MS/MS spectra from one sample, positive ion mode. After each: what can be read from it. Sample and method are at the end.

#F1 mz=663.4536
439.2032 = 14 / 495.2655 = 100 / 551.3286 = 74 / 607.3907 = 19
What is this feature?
Likely Tris(2,4-di-tert-butylphenyl)phosphate, CC(C)(C)c1ccc(OP(=O)(Oc2ccc(C(C)(C)C)cc2C(C)(C)C)Oc2ccc(C(C)(C)C)cc2C(C)(C)C)c(C(C)(C)C)c1 (C42H63O4P, [M+H]+). Class: Organic phosphoric acids and derivatives. Confidence 0.80. RT 82.3 min.
Structure candidates for C42H63O4P [M+H]+, most likely first: Tris(2,4-di-tert-butylphenyl)phosphate, CC(C)(C)c1ccc(OP(=O)(Oc2ccc(C(C)(C)C)cc2C(C)(C)C)Oc2ccc(C(C)(C)C)cc2C(C)(C)C)c(C(C)(C)C)c1 0.80; tris(3,5-ditert-butylphenyl) phosphate, CC(C)(C)c1cc(OP(=O)(Oc2cc(C(C)(C)C)cc(C(C)(C)C)c2)Oc2cc(C(C)(C)C)cc(C(C)(C)C)c2)cc(C(C)(C)C)c1 0.04; other 0.16
Assigned peaks: 607.3907 = C38H56O4P+ (loss of C4H8); 551.3286 = C34H48O4P+; 495.2655 = C30H40O4P+; 439.2032 = C26H32O4P+

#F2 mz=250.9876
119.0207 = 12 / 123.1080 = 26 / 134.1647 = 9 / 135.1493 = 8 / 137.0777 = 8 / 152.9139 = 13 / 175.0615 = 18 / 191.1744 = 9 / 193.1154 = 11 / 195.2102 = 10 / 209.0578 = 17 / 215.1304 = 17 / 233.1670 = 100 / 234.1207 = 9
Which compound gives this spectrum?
Reads as inorganic or metal-containing ion. A better scan would help confirm this. Confidence 0.78. RT 82.3 min.

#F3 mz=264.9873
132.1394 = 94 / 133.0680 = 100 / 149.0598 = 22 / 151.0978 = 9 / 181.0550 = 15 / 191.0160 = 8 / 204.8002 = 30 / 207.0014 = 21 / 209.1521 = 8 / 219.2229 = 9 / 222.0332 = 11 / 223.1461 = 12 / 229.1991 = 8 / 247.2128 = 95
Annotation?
Not annotated. RT 82.4 min.

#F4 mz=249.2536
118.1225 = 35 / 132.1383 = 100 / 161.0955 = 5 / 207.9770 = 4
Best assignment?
Low-mass fragments fit 132.1383 C7H18NO+, 118.1225 C6H16NO+. RT 82.5 min.

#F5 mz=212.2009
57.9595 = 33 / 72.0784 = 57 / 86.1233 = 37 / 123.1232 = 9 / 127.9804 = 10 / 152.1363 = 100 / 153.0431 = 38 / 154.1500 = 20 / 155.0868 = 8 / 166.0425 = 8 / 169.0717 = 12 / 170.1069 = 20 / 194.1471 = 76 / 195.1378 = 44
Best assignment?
Best ion formula, uncertain: C13H26NO+. A better scan would help confirm this. Much of the strong signal is not assigned to this ion. RT 82.6 min.

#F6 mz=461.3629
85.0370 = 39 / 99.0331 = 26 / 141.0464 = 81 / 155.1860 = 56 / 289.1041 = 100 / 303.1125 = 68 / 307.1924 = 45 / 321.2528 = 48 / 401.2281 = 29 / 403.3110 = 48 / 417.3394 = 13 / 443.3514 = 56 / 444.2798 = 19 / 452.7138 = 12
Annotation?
Best ion formula, uncertain: C29H49O4+. A better scan would help confirm this. Much of the strong signal is not assigned to this ion. RT 82.6 min.

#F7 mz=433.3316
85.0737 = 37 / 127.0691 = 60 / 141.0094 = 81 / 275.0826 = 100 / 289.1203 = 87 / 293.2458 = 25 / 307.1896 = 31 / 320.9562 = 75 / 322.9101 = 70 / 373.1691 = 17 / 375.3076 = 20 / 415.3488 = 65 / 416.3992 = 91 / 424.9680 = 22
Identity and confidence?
Best ion formula, uncertain: C27H45O4+. A better scan would help confirm this. Much of the strong signal is not assigned to this ion. RT 82.6 min.

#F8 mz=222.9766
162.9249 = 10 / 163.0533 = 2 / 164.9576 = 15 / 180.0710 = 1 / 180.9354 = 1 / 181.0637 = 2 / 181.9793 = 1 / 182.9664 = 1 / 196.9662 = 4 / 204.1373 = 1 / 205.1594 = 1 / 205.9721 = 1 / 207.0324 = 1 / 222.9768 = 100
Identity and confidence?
Reads as inorganic or metal-containing ion. Confidence 0.80. RT 82.6 min.

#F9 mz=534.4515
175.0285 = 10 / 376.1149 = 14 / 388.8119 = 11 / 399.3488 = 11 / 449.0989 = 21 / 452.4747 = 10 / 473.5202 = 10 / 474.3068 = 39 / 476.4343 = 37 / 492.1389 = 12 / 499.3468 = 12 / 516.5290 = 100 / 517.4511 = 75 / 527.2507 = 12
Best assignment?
Best ion formula, uncertain: C33H60NO4+. A better scan would help confirm this. RT 82.7 min.

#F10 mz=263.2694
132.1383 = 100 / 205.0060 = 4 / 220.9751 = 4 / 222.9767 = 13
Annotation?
Best ion formula, uncertain: C14H35N2O2+. Confidence 0.81. RT 82.9 min.
Assigned peaks: 132.1383 = C7H18NO+

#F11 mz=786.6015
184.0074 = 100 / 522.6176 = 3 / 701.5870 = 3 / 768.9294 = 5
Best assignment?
Best ion formula, uncertain: C44H85NO8P+. Confidence 0.58. RT 83.0 min.

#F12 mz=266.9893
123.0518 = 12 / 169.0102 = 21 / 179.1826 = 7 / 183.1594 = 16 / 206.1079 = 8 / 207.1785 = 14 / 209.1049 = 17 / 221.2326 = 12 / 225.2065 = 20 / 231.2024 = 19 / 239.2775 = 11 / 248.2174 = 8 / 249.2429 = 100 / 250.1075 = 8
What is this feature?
Reads as inorganic or metal-containing ion. A better scan would help confirm this. Confidence 0.78. RT 83.0 min.

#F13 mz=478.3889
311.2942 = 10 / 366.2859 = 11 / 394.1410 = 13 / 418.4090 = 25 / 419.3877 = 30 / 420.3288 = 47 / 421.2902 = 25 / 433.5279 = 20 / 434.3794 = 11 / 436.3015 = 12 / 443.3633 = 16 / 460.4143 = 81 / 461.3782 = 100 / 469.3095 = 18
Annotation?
Best ion formula, uncertain: C29H52NO4+. Much of the strong signal is not assigned to this ion. RT 83.0 min.

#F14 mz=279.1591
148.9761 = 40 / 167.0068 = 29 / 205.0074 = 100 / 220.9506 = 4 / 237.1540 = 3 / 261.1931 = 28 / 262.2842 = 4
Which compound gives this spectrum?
Composition C16H23O4+; not identified further. A better scan would help confirm this. Much of the strong signal is not assigned to this ion. RT 83.2 min.

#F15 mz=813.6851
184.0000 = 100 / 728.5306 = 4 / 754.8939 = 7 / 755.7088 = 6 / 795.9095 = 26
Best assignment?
Ion C47H94N2O6P+, likely [M+H]+ of C47H93N2O6P; structure open. Class: Sphingolipids. A better scan would help confirm this. Confidence 0.86. RT 83.2 min.
Assigned peaks: 184.0000 = C3H7NO6P+

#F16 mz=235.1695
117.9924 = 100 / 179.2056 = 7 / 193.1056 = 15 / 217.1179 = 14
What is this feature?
Best ion formula, uncertain: C15H23O2+. A better scan would help confirm this. Much of the strong signal is not assigned to this ion. RT 83.3 min.

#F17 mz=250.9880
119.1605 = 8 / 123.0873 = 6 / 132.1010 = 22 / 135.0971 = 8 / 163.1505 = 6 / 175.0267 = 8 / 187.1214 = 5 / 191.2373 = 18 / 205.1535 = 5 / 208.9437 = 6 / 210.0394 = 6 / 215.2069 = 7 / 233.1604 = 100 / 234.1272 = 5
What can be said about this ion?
Reads as inorganic or metal-containing ion. A better scan would help confirm this. Confidence 0.78. RT 83.3 min.

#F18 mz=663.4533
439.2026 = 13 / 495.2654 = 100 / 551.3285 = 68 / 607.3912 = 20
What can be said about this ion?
Likely Tris(2,4-di-tert-butylphenyl)phosphate, CC(C)(C)c1ccc(OP(=O)(Oc2ccc(C(C)(C)C)cc2C(C)(C)C)Oc2ccc(C(C)(C)C)cc2C(C)(C)C)c(C(C)(C)C)c1 (C42H63O4P, [M+H]+). Class: Organic phosphoric acids and derivatives. Confidence 0.80. RT 83.4 min.
Structure candidates for C42H63O4P [M+H]+, most likely first: Tris(2,4-di-tert-butylphenyl)phosphate, CC(C)(C)c1ccc(OP(=O)(Oc2ccc(C(C)(C)C)cc2C(C)(C)C)Oc2ccc(C(C)(C)C)cc2C(C)(C)C)c(C(C)(C)C)c1 0.80; tris(3,5-ditert-butylphenyl) phosphate, CC(C)(C)c1cc(OP(=O)(Oc2cc(C(C)(C)C)cc(C(C)(C)C)c2)Oc2cc(C(C)(C)C)cc(C(C)(C)C)c2)cc(C(C)(C)C)c1 0.04; other 0.16
Assigned peaks: 607.3912 = C38H56O4P+ (loss of C4H8); 551.3285 = C34H48O4P+; 495.2654 = C30H40O4P+; 439.2026 = C26H32O4P+

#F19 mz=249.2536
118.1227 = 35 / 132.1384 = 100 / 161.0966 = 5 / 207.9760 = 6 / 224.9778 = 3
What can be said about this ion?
Low-mass fragments fit 132.1384 C7H18NO+, 118.1227 C6H16NO+. RT 83.6 min.

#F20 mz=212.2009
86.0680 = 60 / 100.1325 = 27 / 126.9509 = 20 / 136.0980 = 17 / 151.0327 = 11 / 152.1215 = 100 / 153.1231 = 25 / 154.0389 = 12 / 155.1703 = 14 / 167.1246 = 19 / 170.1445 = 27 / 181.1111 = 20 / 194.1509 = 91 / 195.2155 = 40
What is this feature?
Best ion formula, uncertain: C13H26NO+. Much of the strong signal is not assigned to this ion. RT 83.6 min.

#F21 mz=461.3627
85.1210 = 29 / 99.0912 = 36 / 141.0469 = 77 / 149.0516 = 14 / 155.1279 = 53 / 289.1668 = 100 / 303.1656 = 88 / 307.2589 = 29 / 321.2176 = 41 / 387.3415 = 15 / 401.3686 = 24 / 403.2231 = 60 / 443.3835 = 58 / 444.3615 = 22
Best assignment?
Composition C29H49O4+; not identified further. A better scan would help confirm this. Much of the strong signal is not assigned to this ion. RT 83.6 min.

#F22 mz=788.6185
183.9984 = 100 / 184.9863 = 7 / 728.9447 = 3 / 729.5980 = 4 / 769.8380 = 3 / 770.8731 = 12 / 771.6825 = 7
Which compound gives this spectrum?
Best ion formula, uncertain: C44H87NO8P+. A better scan would help confirm this. Much of the strong signal is not assigned to this ion. RT 83.7 min.

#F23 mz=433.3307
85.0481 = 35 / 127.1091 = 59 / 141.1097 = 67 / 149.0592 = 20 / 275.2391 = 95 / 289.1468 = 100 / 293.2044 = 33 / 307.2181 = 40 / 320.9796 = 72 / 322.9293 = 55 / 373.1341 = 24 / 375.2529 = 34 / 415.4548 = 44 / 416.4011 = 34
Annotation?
Best ion formula, uncertain: C27H45O4+. Much of the strong signal is not assigned to this ion. RT 83.7 min.

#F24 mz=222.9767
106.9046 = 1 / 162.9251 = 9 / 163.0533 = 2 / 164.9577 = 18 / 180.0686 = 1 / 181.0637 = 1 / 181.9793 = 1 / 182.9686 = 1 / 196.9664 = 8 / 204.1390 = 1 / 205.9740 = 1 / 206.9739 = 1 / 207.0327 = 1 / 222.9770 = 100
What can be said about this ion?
Reads as inorganic or metal-containing ion. Confidence 0.80. RT 83.7 min.

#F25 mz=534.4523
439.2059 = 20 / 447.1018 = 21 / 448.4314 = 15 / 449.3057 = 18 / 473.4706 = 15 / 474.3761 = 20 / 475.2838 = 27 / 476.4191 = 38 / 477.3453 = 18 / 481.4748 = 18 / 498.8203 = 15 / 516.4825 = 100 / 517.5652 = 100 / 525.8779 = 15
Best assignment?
Best ion formula, uncertain: C33H60NO4+. A better scan would help confirm this. RT 83.8 min.

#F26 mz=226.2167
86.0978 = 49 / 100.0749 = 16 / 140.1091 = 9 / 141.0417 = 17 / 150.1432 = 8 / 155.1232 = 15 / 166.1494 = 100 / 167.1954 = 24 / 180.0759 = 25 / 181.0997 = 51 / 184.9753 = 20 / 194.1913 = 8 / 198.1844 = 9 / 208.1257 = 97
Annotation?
Best ion formula, uncertain: C14H28NO+. A better scan would help confirm this. Much of the strong signal is not assigned to this ion. RT 83.8 min.

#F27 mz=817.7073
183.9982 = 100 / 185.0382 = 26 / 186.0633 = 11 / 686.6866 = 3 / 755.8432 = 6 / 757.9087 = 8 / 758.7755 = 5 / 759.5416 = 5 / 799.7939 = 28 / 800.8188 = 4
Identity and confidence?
Best ion formula, uncertain: C47H96N2O6P+. What was isolated is the M+2 isotope of that ion. RT 83.8 min.

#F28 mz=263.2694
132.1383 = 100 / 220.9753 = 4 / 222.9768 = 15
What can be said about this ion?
Best ion formula, uncertain: C14H35N2O2+. Confidence 0.81. RT 84.0 min.
Assigned peaks: 132.1383 = C7H18NO+

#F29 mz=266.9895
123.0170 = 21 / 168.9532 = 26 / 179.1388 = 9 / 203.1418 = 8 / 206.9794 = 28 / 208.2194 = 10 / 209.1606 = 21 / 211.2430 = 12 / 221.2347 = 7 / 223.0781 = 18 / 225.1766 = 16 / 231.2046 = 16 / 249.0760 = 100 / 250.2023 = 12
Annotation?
Reads as inorganic or metal-containing ion. A better scan would help confirm this. Confidence 0.78. RT 84.1 min.

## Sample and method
Organism: Homo sapiens
Mass spectrometer: LTQ Orbitrap Velos
Study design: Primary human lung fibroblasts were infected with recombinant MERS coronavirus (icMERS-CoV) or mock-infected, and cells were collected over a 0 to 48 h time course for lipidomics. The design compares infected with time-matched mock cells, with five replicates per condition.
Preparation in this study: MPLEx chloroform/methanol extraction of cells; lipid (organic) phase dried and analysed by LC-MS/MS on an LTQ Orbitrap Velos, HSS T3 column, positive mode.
Sample metadata: time: 48 h; method: lipidomics LC-MS/MS, positive mode, HSS T3, LTQ Orbitrap Velos; material: primary lung fibroblasts; treatment: mock infection (no virus)
Study: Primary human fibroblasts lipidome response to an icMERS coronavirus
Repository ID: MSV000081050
